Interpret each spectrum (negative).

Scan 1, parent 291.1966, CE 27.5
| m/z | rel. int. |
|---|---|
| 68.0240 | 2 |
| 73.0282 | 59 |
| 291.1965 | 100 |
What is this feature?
Ion formula probably C18H27O3-.

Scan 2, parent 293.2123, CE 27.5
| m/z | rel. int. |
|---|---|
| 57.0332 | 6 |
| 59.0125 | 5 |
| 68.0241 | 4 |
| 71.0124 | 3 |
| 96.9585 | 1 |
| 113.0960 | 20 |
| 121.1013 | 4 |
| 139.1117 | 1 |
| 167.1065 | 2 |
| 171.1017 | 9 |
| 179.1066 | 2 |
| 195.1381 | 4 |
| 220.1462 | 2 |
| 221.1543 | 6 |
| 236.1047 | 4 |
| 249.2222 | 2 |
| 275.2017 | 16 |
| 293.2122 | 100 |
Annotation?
Losses from the precursor: H2O to 275.2017, CO2 to 249.2222. No formula scored well. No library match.

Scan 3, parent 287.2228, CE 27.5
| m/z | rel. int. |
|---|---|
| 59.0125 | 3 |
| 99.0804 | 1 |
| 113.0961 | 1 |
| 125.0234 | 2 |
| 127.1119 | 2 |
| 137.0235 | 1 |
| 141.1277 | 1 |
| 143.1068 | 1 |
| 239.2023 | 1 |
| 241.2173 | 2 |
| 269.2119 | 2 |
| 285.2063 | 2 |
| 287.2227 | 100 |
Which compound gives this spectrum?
Losses from the precursor: H2O to 269.2119, CH2O2 to 241.2173. No formula scored well. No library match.

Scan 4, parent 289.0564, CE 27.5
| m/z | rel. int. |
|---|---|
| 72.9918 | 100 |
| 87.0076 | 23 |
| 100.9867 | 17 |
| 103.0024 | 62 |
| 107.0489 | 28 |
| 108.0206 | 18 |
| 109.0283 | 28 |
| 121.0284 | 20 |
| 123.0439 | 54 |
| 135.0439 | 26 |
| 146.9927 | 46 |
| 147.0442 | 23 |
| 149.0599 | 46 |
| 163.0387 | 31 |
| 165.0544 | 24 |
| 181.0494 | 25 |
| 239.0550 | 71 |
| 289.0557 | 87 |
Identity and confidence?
Ion C11H13O9-, likely [M-H]- of C11H14O9; structure open.

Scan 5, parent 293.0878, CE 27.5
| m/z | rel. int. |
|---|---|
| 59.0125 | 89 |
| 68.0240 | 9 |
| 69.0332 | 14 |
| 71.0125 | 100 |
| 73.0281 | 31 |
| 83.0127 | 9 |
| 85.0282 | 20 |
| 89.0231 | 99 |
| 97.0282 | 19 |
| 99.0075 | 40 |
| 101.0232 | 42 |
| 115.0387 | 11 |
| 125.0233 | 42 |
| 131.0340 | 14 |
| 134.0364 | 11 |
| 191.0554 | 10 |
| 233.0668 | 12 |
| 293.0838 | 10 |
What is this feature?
Losses from the precursor: C2H4O2 to 233.0668, C6H10O5 to 131.0340. No formula scored well. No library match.

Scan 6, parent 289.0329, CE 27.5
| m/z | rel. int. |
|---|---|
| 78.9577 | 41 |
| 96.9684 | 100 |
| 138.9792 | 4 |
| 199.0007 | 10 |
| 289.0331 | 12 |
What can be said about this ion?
Ion formula probably C7H14O10P-. The call may need more than this one scan.

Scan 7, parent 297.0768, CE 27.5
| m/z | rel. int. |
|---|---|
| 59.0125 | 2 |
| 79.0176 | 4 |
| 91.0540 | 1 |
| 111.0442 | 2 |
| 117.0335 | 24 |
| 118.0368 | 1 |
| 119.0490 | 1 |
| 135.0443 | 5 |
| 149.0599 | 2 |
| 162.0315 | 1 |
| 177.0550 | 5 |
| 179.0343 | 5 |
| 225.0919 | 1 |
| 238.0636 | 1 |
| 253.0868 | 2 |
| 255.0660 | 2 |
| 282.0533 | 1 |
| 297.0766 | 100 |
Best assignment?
Ion formula C17H13O5-; adduct and structure open.

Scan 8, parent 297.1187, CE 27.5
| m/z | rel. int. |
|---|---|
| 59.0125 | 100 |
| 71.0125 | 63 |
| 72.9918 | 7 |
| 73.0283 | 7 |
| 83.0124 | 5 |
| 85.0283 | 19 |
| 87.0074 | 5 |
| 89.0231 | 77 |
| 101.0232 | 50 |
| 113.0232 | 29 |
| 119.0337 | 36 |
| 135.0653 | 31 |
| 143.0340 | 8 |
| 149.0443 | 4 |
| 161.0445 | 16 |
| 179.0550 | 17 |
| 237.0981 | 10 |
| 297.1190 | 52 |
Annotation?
Losses from the precursor: C2H4O2 to 237.0981, C6H10O5 to 135.0653. No formula scored well. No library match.

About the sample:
Study organism: Cheniella glauca
MS platform: Q Exactive
Title: Reference metabolome of Cheniella glauca, several tissues, redundant spectra removed
